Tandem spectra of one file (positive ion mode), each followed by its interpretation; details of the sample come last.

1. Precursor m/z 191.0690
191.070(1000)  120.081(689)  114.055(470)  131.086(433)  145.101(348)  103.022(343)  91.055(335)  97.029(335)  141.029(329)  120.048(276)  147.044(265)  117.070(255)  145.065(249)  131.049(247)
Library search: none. No formula scored well. Neutral losses: CH2O2 to 145.065, C2H4O2 to 131.049. Small ions: 131.086 C10H11+, 117.070 C9H9+, 97.029 C5H5O2+, 91.055 C7H7+. Often a marker: 91.055 (benzyl or tropylium); isomers are possible. tR 500 s.

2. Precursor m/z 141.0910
95.086(1000)(C7H11+)  109.029(356)  81.034(264)(C5H5O+)  81.070(262)(C6H9+)  123.081(242)(C8H11O+)  99.081(235)(C6H11O+)  86.004(179)  85.029(179)(C4H5O2+)  95.050(165)(C6H7O+)  141.091(147)(C8H13O2+ (precursor))  116.972(121)  97.065(94)(C6H9O+)  71.050(75)(C4H7O+)  126.031(73)
Ion C8H13O2+, likely [M+H]+ of C8H12O2; structure open. tR 509 s.

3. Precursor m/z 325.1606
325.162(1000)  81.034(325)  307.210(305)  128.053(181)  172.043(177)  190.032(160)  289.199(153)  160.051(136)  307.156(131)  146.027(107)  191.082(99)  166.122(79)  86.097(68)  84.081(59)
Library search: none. No formula scored well. Small ions: 86.097 C5H12N+, 84.081 C5H10N+, 81.034 C5H5O+. Often a marker: 86.097 (leucine or isoleucine immonium), 84.081 (lysine or pipecolate immonium); isomers are possible. tR 498 s.

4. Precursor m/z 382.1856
364.248(1000)  272.201(434)  290.211(313)  151.075(274)(C9H11O2+)  95.048(225)(C6H7O+)  162.128(109)(C11H16N+)  107.073(98)  168.102(63)(C9H14NO2+)  81.033(57)(C5H5O+)  123.044(51)(C7H7O2+)  120.081(50)(C8H10N+)  107.049(48)(C7H7O+)  290.141(45)  364.174(42)
Best ion formula, uncertain: C19H28NO7+. tR 501 s.

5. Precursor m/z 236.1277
177.055(1000)(C10H9O3+)  220.169(967)  159.079(715)  138.128(671)(C9H16N+)  220.098(633)(C12H14NO3+)  220.133(593)  192.103(471)(C11H14NO2+)  121.065(371)(C8H9O+)  178.086(359)(C10H12NO2+)  202.087(350)(C12H12NO2+)  145.029(338)  86.097(312)(C5H12N+)  210.169(291)  122.060(264)(C7H8NO+)
Best ion formula, uncertain: C13H18NO3+. tR 509 s.

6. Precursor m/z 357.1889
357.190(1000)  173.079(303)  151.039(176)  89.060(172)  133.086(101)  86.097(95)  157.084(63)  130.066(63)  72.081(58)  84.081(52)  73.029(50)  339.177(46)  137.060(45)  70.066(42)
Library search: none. No formula scored well. Small ions: 133.086 C6H13O3+, 130.066 C9H8N+, 89.060 C4H9O2+, 84.081 C5H10N+, 73.029 C3H5O2+. Often a marker: 133.086 (polyethylene glycol unit), 130.066 (indole methylene), 89.060 (polyethylene glycol unit); isomers are possible. tR 510 s.

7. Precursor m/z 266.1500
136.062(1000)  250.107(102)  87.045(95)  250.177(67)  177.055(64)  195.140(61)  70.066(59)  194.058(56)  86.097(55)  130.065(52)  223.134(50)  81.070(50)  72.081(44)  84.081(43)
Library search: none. No formula scored well. Small ions: 130.065 C9H8N+, 87.045 C4H7O2+, 86.097 C5H12N+. tR 520 s.

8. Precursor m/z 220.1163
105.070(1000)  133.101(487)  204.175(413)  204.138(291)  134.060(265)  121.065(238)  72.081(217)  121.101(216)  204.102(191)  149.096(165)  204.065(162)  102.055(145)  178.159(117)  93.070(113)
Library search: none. No formula scored well. Small ions: 133.101 C10H13+, 121.101 C9H13+, 105.070 C8H9+, 93.070 C7H9+. tR 506 s.

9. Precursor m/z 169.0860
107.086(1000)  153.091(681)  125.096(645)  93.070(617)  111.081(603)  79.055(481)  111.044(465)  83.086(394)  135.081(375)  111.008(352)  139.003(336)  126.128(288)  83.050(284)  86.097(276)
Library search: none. No formula scored well. Neutral losses: CO2 to 125.096, C3H2O3 to 83.086. Small ions: 135.081 C9H11O+, 125.096 C8H13O+, 111.081 C7H11O+, 111.044 C6H7O2+, 111.008 C5H3O3+, 107.086 C8H11+, 93.070 C7H9+, 83.086 C6H11+, 83.050 C5H7O+. tR 516 s.

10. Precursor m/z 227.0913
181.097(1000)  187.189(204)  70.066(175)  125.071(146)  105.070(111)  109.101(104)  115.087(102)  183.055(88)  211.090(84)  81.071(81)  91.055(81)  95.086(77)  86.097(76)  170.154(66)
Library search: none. No formula scored well. Small ions: 125.071 C6H9N2O+, 115.087 C5H11N2O+, 109.101 C8H13+, 105.070 C8H9+, 95.086 C7H11+, 91.055 C7H7+, 81.071 C6H9+. tR 506 s.

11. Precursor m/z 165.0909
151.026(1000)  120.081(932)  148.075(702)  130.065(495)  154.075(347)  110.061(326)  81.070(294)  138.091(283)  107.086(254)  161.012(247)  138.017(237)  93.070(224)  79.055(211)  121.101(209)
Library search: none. No formula scored well. Neutral losses: CO2 to 121.101. Small ions: 121.101 C9H13+, 120.081 C8H10N+, 110.061 C6H8NO+, 107.086 C8H11+, 93.070 C7H9+, 81.070 C6H9+, 79.055 C6H7+. Often a marker: 120.081 (phenylalanine immonium); isomers are possible. tR 523 s.

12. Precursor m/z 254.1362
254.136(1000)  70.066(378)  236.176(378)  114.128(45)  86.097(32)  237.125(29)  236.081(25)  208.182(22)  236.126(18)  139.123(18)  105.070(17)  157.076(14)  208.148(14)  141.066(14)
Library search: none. No formula scored well. Small ions: 114.128 C7H16N+, 86.097 C5H12N+. tR 507 s.

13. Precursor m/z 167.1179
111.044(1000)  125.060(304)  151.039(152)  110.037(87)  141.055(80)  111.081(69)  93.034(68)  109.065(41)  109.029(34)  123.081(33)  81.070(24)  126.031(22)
Ion formula C9H15N2O+; adduct and structure open. This scan alone may not settle the call. Some main peaks are unassigned, so the spectrum may be mixed. tR 511 s.

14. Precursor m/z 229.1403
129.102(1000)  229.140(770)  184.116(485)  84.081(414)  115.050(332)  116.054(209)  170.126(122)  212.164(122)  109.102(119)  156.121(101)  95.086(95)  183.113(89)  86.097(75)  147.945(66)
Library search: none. No formula scored well. tR 519 s.

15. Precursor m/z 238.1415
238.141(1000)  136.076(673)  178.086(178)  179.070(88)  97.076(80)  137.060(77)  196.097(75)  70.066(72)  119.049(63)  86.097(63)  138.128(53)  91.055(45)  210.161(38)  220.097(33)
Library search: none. Candidate ion formulas, none certain: C11H21NNaO3+ (43% of fragment height). Small ions: 138.128 C9H16N+, 86.097 C5H12N+. tR 513 s.

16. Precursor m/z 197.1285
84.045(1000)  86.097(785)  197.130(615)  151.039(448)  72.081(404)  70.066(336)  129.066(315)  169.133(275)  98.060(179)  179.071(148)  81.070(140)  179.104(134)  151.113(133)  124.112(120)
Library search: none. No formula scored well. Neutral losses: CO to 169.133, C5H8 to 129.066. Small ions: 169.133 C9H17N2O+, 129.066 C5H9N2O2+, 124.112 C8H14N+, 98.060 C5H8NO+, 86.097 C5H12N+, 84.045 C4H6NO+, 81.070 C6H9+. Often a marker: 86.097 (leucine or isoleucine immonium), 84.045 (glutamate or glutamine fragment); isomers are possible. tR 511 s.

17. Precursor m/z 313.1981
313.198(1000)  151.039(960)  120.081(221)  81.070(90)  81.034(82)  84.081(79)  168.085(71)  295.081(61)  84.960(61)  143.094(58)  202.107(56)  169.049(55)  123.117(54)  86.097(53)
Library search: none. No formula scored well. Small ions: 123.117 C9H15+, 86.097 C5H12N+, 81.070 C6H9+, 81.034 C5H5O+. tR 509 s.

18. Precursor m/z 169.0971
109.065(1000)(C7H9O+)  141.055(563)  123.081(461)  111.044(456)(C6H7O2+)  81.070(387)(C6H9+)  109.029(370)(C6H5O2+)  101.035(253)(C3H5N2O2+)  99.044(246)(C5H7O2+)  126.031(177)  151.075(168)  107.086(136)  127.076(129)(C7H11O2+)  95.086(119)(C7H11+)  169.097(114)(C8H13N2O2+ (precursor))
Ion C8H13N2O2+, likely [M+H]+ of C8H12N2O2; structure open. tR 498 s.

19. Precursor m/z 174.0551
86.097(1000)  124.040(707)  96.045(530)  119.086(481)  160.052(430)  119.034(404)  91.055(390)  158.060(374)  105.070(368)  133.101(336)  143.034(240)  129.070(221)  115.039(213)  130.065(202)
Best ion formula, uncertain: C10H8NO2+. Some main peaks are unassigned, so the spectrum may be mixed. tR 506 s.

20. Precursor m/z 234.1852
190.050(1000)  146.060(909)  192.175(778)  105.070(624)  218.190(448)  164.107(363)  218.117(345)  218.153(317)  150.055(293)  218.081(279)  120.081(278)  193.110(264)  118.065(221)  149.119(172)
Ion C15H24NO+, likely [M+H]+ of C15H23NO; structure open. tR 525 s.

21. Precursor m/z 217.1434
97.102(1000)(C7H13+)  217.143(917)(C11H21O4+ (precursor))  125.096(541)(C8H13O+)  79.055(450)(C6H7+)  107.086(399)(C8H11+)  83.086(397)(C6H11+)  81.070(243)(C6H9+)  83.050(66)(C5H7O+)  143.107(65)(C8H15O2+)  101.097(26)  199.189(24)  95.086(21)  91.055(20)
Tentatively the lipid MG 8:0;O (C11H22O5, [M+H-H2O]+). tR 511 s.

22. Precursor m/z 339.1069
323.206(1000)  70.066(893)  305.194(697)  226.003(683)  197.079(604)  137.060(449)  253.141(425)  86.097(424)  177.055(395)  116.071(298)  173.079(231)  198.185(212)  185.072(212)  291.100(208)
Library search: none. No formula scored well. Neutral losses: C6H10O5 to 177.055. Small ions: 116.071 C5H10NO2+, 86.097 C5H12N+. Often a marker: 86.097 (leucine or isoleucine immonium); isomers are possible. tR 519 s.

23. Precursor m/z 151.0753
111.064(1000)  93.070(726)(C7H9+)  107.086(616)(C8H11+)  135.081(409)  91.055(383)(C7H7+)  110.060(364)  95.050(358)(C6H7O+)  79.055(355)(C6H7+)  125.107(348)  111.081(342)  111.044(332)(C6H7O2+)  107.049(254)(C7H7O+)  110.097(182)  81.070(170)(C6H9+)
Ion formula C9H11O2+; adduct and structure open. tR 502 s.

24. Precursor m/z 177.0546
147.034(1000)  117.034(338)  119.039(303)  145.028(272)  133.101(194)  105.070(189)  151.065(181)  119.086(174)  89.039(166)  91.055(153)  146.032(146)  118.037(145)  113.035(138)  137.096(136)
Ion C10H9O3+, likely [M+H]+ of C10H8O3; structure open. Some main peaks are unassigned, so the spectrum may be mixed. tR 522 s.

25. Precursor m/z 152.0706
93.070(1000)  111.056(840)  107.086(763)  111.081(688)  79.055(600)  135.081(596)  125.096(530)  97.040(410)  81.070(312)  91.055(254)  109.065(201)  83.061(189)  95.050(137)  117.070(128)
Ion formula C8H10NO2+; adduct and structure open. Some main peaks are unassigned, so the spectrum may be mixed. tR 521 s.

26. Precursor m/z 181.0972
123.081(1000)(C8H11O+)  133.028(477)  95.086(401)(C7H11+)  137.096(336)  137.060(288)(C8H9O2+)  165.055(217)  165.091(208)  119.086(177)  118.968(170)  125.060(157)(C7H9O2+)  113.964(154)  95.050(142)(C6H7O+)  93.070(126)(C7H9+)  109.101(123)(C8H13+)
Best ion formula, uncertain: C9H13N2O2+. tR 501 s.

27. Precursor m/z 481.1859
137.060(1000)(C8H9O2+)  297.112(167)(C18H17O4+)  315.122(150)(C18H19O5+)  265.086(128)(C17H13O3+)  285.112(74)(C17H17O4+)  140.144(40)  122.036(37)  237.091(31)  253.087(30)  161.060(30)  267.101(29)  221.059(27)  309.113(26)  194.073(24)
Best ion formula, uncertain: C27H29O8+. tR 508 s.

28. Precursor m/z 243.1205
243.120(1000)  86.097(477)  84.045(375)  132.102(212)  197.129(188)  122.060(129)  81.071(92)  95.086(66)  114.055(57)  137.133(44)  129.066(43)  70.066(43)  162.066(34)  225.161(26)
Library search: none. No formula scored well. Small ions: 132.102 C6H14NO2+, 122.060 C7H8NO+, 86.097 C5H12N+, 84.045 C4H6NO+, 81.071 C6H9+. Often a marker: 86.097 (leucine or isoleucine immonium), 84.045 (glutamate or glutamine fragment); isomers are possible. tR 516 s.

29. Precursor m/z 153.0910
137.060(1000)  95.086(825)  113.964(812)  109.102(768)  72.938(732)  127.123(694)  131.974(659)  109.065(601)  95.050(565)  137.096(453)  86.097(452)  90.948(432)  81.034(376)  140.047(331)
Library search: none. No formula scored well. Neutral losses: CO2 to 109.102. Small ions: 137.096 C9H13O+, 109.102 C8H13+, 109.065 C7H9O+, 95.086 C7H11+, 95.050 C6H7O+, 81.034 C5H5O+. tR 512 s.

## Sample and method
MS platform: Q Exactive
Study design: Streptomyces scabiei 87.22 was grown on three media (modified MYM, YMS and OBA) and extracted with ethyl acetate. Medium-only controls were run alongside cultures to separate strain metabolites from medium background.
Sample: extract: ethyl acetate; run type: medium control; medium: OBA agar
Title: Streptomyces scabiei 87.22 MYMm/YMSm/OBA positive and negative ionization mode
